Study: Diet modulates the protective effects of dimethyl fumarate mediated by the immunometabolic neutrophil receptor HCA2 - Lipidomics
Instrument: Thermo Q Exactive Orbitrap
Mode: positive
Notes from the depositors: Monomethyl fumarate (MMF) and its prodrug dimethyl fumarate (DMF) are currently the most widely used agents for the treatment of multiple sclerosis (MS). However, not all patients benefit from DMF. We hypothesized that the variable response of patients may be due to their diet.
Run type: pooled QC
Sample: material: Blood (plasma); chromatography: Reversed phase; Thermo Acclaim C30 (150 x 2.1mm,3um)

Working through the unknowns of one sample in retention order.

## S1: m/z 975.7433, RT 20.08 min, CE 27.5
Large (50-100%): 975.742 [C63H100NaO6+ (precursor)] 91.951 95.086 [C7H11+] 93.070 [C7H9+] 81.070 [C6H9+]
Medium (15-50%): 119.086 [C9H11+] 109.102 [C8H13+] 79.055 [C6H7+] 121.102 [C9H13+] 91.054 [C7H7+] 645.478 145.102 [C11H13+] 647.503 106.074 96.090 147.117 [C11H15+] 107.086 [C8H11+] 69.070 [C5H9+] 68.058 312.718
Small (0-15%): 122.105
ID: Composition C63H100NaO6+; not identified further. Another ion of the same compound would help confirm this. The spectrum may be mixed.

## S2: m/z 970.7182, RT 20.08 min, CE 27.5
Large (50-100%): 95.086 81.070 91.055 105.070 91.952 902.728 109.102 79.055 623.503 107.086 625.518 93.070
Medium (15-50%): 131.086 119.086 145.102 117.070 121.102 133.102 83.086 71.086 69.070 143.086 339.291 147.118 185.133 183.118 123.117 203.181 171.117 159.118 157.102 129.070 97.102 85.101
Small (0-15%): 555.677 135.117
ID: By mass alone: 159.118 C12H15+, 157.102 C12H13+, 147.118 C11H15+, 145.102 C11H13+, 143.086 C11H11+, 135.117 C10H15+, 133.102 C10H13+, 131.086 C10H11+, 123.117 C9H15+, 121.102 C9H13+, 119.086 C9H11+, 117.070 C9H9+, 109.102 C8H13+, 107.086 C8H11+, 105.070 C8H9+, 97.102 C7H13+, 95.086 C7H11+, 93.070 C7H9+, 91.055 C7H7+, 85.101 C6H13+, 83.086 C6H11+, 81.070 C6H9+, 79.055 C6H7+, 71.086 C5H11+, 69.070 C5H9+. Often a marker: 91.055 (benzyl or tropylium); isomers are possible. No confident formula. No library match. The spectrum may be mixed.

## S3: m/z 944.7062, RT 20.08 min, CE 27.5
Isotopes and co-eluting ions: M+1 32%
Large (50-100%): 876.710 91.948 91.954
Medium (15-50%): 385.272 95.086 [C7H11+] 831.493 661.437 81.070 [C6H9+] 575.952 225.827 67.054 [C5H7+] 97.102 [C7H13+]
ID: Tentative composition C58H99KNO6+. Another ion of the same compound would help confirm this.

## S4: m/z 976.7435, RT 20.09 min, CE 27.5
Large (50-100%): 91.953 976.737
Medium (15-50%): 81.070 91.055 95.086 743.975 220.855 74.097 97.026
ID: By mass alone: 95.086 C7H11+, 91.055 C7H7+, 81.070 C6H9+, 74.097 C4H12N+. Often a marker: 91.055 (benzyl or tropylium); isomers are possible. No confident formula. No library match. The spectrum may be mixed.

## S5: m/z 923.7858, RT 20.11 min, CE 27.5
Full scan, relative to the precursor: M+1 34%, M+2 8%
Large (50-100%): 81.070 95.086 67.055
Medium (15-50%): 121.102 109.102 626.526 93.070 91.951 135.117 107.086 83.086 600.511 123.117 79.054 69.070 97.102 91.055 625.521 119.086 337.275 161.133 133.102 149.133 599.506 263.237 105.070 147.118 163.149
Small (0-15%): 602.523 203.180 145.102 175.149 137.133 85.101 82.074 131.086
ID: Tentative composition C59H104NO6+.

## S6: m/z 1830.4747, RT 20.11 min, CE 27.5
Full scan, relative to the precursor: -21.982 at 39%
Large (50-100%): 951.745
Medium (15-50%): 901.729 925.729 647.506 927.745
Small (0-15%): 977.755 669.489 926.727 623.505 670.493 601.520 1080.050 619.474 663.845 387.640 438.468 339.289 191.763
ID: Tentative composition C120H197O12+. Another ion of the same compound would help confirm this. Some main peaks are unassigned, so the spectrum may be mixed.

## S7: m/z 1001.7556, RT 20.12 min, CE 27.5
Large (50-100%): 91.951 1001.759 [C65H102NaO6+ (precursor)]
Medium (15-50%): 95.086 [C7H11+] 81.070 [C6H9+] 133.102 [C10H13+] 91.055 [C7H7+] 673.518 93.070 [C7H9+] 131.086 [C10H11+] 671.497 119.086 [C9H11+]
Small (0-15%): 338.279 855.080 222.202 330.034 105.071 [C8H9+] 79.054 [C6H7+] 212.191 107.086 [C8H11+] 145.101 [C11H13+] 73.102 [C5H13+]
ID: Composition C65H102NaO6+; not identified further. Another ion of the same compound would help confirm this. The spectrum may be mixed.

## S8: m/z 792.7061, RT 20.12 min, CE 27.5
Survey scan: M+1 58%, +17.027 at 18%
Large (50-100%): 91.954 91.948 575.507 [C37H67O4+] 95.086 [C7H11+]
Medium (15-50%): 71.086 [C5H11+] 493.422 562.271 519.447 [C33H59O4+] 521.458 [C33H61O4+] 81.070 [C6H9+] 391.277 105.916 146.095
ID: Composition C49H94NO6+; not identified further.

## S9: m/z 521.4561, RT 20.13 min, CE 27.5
Large (50-100%): 91.953 93.037 57.070 [C4H9+]
Medium (15-50%): 95.086 [C7H11+] 83.086 [C6H11+] 69.070 [C5H9+] 97.102 [C7H13+] 239.208 85.102 [C6H13+] 75.027 71.086 [C5H11+]
ID: Tentative composition C33H61O4+.

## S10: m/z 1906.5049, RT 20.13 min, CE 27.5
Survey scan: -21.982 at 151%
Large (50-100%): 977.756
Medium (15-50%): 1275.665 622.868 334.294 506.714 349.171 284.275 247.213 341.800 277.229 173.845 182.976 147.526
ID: Tentative composition C126H201O12+. Another ion of the same compound would help confirm this. Some main peaks are unassigned, so the spectrum may be mixed.

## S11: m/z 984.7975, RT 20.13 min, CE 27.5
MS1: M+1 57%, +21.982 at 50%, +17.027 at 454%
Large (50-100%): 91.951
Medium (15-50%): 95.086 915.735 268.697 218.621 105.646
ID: Tentative composition C64H106NO6+. This scan alone may not settle the call. Some main peaks are unassigned, so the spectrum may be mixed.

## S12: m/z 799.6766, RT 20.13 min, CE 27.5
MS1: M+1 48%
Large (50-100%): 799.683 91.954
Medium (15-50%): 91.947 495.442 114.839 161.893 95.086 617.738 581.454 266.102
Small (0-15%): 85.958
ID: Tentative composition C49H92NaO6+. This scan alone may not settle the call. Some main peaks are unassigned, so the spectrum may be mixed.

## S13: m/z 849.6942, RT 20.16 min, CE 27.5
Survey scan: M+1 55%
Large (50-100%): 849.697 [C53H94NaO6+ (precursor)]
Small (0-15%): 523.478 [C33H63O4+] 593.459 [C37H62NaO4+] 91.950 95.086 [C7H11+] 81.070 [C6H9+] 545.457 621.491 [C39H66NaO4+] 71.086 [C5H11+] 599.506 85.102 [C6H13+] 577.515 [C35H70NaO4+] 571.473 109.102 [C8H13+] 67.055 [C5H7+] 565.425 [C35H58NaO4+] 97.102 [C7H13+] 83.086 [C6H11+] 649.523 [C41H70NaO4+] 488.559 377.688 576.515 237.225 121.102 [C9H13+] 353.425 378.821 532.669 655.300 211.942 69.071 [C5H9+] 436.904 150.029 239.235
ID: C53H94NaO6+; most likely C53H94O6 as [M+Na]+. No structure assigned. Class: Glycerolipids. This scan alone may not settle the call.

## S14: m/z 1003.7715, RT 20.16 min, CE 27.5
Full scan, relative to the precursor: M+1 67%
Large (50-100%): 1003.777 [C65H104NaO6+ (precursor)]
Medium (15-50%): 699.532
Small (0-15%): 723.540 645.492 91.949 671.504 647.507 673.525 95.086 [C7H11+] 93.071 [C7H9+] 81.071 [C6H9+] 91.055 [C7H7+] 107.086 [C8H11+] 105.070 [C8H9+] 623.508 337.276 [C21H37O3+] 721.522 651.529 677.553 79.055 [C6H7+] 263.241 145.103 [C11H13+] 203.181 [C15H23+] 123.118 [C9H15+] 577.851 649.518 882.577 121.102 [C9H13+] 635.183 147.117 [C11H15+] 109.102 [C8H13+]
ID: Tentative composition C65H104NaO6+.

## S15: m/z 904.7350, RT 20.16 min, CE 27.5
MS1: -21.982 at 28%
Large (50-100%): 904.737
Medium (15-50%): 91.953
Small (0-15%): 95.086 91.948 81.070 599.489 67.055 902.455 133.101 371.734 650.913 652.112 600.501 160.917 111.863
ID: Composition C56H99NNaO6+; not identified further. Another ion of the same compound would help confirm this.
